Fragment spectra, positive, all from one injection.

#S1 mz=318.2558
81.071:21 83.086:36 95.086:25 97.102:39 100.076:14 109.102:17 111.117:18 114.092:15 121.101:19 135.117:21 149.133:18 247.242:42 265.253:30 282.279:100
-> Mass differences fit HCl to 282.279. Small ions: 149.133 C11H17+, 135.117 C10H15+, 121.101 C9H13+, 114.092 C6H12NO+, 111.117 C8H15+, 109.102 C8H13+, 100.076 C5H10NO+, 97.102 C7H13+, 95.086 C7H11+, 83.086 C6H11+, 81.071 C6H9+. No confident formula. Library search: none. Elutes at 11.1 min.

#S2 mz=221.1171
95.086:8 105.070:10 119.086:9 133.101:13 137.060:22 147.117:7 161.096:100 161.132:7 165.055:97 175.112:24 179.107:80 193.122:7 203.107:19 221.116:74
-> Mass differences fit C2H2O to 179.107, CH2O2 to 175.112, C4H8 to 165.055, C2H4O2 to 161.096. Small ions: 161.096 C11H13O+, 147.117 C11H15+, 133.101 C10H13+, 119.086 C9H11+, 105.070 C8H9+, 95.086 C7H11+. No confident formula. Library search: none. Elutes at 10.3 min.

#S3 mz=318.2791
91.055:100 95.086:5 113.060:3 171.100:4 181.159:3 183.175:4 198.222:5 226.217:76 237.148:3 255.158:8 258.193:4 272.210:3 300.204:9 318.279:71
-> Likely formula C21H36NO ([M]+, ion C21H36NO+). Class: Benzene and substituted derivatives. Elutes at 9.9 min.
Structure candidates for C21H36NO [M]+, most likely first: CCCCCCC(=O)CCCCC[N+](C)(C)Cc1ccccc1 (in silico) 0.18 | other 0.82
Peak formulas, by exact mass: m/z 91.055 C7H7+ | m/z 95.086 C7H11+ | m/z 198.222 C13H28N+ | m/z 226.217 C14H28NO+ loss of C7H8 | m/z 318.279 C21H36NO+ precursor

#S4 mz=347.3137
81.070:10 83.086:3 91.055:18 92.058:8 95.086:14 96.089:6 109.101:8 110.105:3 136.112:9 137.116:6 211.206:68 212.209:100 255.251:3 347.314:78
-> Ion formula C23H40NO+; adduct and structure open. The selected precursor is its M+1 isotope peak. Elutes at 10.0 min.

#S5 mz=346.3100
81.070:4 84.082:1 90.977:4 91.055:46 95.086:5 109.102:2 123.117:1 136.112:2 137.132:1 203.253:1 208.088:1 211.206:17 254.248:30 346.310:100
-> Likely formula C23H40NO ([M]+, ion C23H40NO+). Class: Benzene and substituted derivatives. Elutes at 13.0 min.
Structure candidates for C23H40NO [M]+, most likely first: CC(=O)CCCCCCCCCCCC[N+](C)(C)Cc1ccccc1 0.06 | CCCCCCCCCCCC(=O)CC[N+](C)(C)Cc1ccccc1 (in silico) 0.04 | CCCCCCCCC(=O)CCCCC[N+](C)(C)Cc1ccccc1 (in silico) 0.03 | other 0.87
Peak formulas, by exact mass: m/z 81.070 C6H9+ | m/z 91.055 C7H7+ | m/z 95.086 C7H11+ | m/z 109.102 C8H13+ | m/z 136.112 C9H14N+ | m/z 211.206 C14H27O+ | m/z 254.248 C16H32NO+ loss of C7H8 | m/z 346.310 C23H40NO+ precursor

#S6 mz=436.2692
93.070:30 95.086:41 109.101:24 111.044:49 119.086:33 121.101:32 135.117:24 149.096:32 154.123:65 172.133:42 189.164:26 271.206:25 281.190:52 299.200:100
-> Ion formula C24H38NO6+; adduct and structure open. Elutes at 11.0 min.
Peak formulas, by exact mass: m/z 93.070 C7H9+ | m/z 95.086 C7H11+ | m/z 109.101 C8H13+ | m/z 111.044 C6H7O2+ | m/z 119.086 C9H11+ | m/z 121.101 C9H13+ | m/z 135.117 C10H15+ | m/z 149.096 C10H13O+ | m/z 154.123 C9H16NO+ | m/z 172.133 C9H18NO2+ | m/z 189.164 C14H21+ | m/z 271.206 C19H27O+

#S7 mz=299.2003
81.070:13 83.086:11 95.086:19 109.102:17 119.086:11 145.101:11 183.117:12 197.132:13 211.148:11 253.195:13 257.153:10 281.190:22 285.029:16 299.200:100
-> Ion formula C20H27O2+; adduct and structure open. Elutes at 10.9 min.
Structure candidates, most likely first: CC(C#CC1=C(C)CCCC1(C)C)=CC=CC(C)=CC(=O)O as [M+H]+ 0.13 | CC(C#CC1(O)C(C)CCCC1(C)C)=CC=CC(C)=CC(=O)O as [M+H-H2O]+ 0.05 | hydroxyretinoate, CC(C=CC1=C(C)C(O)CCC1(C)C)=CC=CC(C)=CC(=O)O as [M+H-H2O]+ 0.03 | other 0.79
Peak formulas, by exact mass: m/z 81.070 C6H9+ | m/z 83.086 C6H11+ | m/z 95.086 C7H11+ | m/z 109.102 C8H13+ | m/z 119.086 C9H11+ | m/z 145.101 C11H13+ | m/z 183.117 C14H15+ | m/z 197.132 C15H17+ | m/z 211.148 C16H19+ loss of C4H8O2 | m/z 299.200 C20H27O2+ precursor

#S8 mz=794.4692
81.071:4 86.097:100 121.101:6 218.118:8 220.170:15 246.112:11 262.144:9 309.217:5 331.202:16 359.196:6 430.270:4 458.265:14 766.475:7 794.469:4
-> [M+H]+ of C43H63N5O9; a weak lead is Kulolide, C#CCCCC1OC(=O)C(C)NC(=O)C(C(C)C)NC(=O)C2CCCN2C(=O)C(Cc2ccccc2)OC(=O)C(C(C)C)N(C)C(=O)C(C(C)C)NC(=O)C1(C)C or something close to it. Elutes at 10.4 min.
Structure candidates for C43H63N5O9 [M+H]+, most likely first: Kulolide, C#CCCCC1OC(=O)C(C)NC(=O)C(C(C)C)NC(=O)C2CCCN2C(=O)C(Cc2ccccc2)OC(=O)C(C(C)C)N(C)C(=O)C(C(C)C)NC(=O)C1(C)C 0.31 | other 0.69
Peak formulas, by exact mass: m/z 86.097 C5H12N+ | m/z 121.101 C9H13+ | m/z 218.118 C13H16NO2+ | m/z 220.170 C14H22NO+ | m/z 246.112 C14H16NO3+ | m/z 262.144 C15H20NO3+ | m/z 331.202 C19H27N2O3+ | m/z 458.265 C25H36N3O5+ | m/z 794.469 C43H64N5O9+ precursor

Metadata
Source given for the study: environmental samples
Mass spectrometer: Q Exactive
Preparation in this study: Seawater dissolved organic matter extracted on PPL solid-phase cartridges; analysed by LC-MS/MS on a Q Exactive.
Sample: material: seawater dissolved organic matter (PPL extract); extract: PPL solid phase extraction; setting: coastal survey (MBHUI)
Data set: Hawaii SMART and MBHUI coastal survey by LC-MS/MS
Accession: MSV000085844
